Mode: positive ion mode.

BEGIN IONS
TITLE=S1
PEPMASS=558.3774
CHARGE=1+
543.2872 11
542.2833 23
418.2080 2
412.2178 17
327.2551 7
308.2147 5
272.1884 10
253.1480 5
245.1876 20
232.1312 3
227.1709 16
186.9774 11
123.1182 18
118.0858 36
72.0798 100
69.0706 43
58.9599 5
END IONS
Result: Tentative composition C33H52NO6+. A better scan would help confirm this. Elutes at 486 s.
Fragment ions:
  69.0706 C5H9+
  72.0798 C4H10N+
  118.0858 C5H12NO2+

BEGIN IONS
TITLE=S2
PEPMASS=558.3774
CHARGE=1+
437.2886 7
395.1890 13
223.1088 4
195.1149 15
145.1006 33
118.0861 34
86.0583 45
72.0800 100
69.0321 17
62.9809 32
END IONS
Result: Tentative composition C33H52NO6+. Elutes at 486 s.
Possible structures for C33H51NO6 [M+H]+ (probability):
  CNC(C)(C)C(=O)OC1CCC2(C)C3CCC4(C(=O)O)C(=C3C(O)C3OC32C1)CCC4C(C)C=CC(C)C(C)C (in silico), p=0.12
  none of these, p=0.88
Fragment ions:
  72.0800 C4H10N+
  118.0861 C5H12NO2+
  145.1006 C11H13+
  437.2886 C25H41O6+

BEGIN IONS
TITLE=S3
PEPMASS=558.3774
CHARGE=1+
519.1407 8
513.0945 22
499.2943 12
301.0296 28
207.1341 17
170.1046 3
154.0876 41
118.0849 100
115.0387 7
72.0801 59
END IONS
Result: Tentative composition C33H52NO6+. A better scan would help confirm this. Elutes at 486 s.

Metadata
The study covers: Tolypocladium inflatum, Tolypocladium geodes, Tolypocladium cylindrosporum, Tolypocladium tundrense
Mass spectrometer: 6545 Q-TOF LC/MS
Preparation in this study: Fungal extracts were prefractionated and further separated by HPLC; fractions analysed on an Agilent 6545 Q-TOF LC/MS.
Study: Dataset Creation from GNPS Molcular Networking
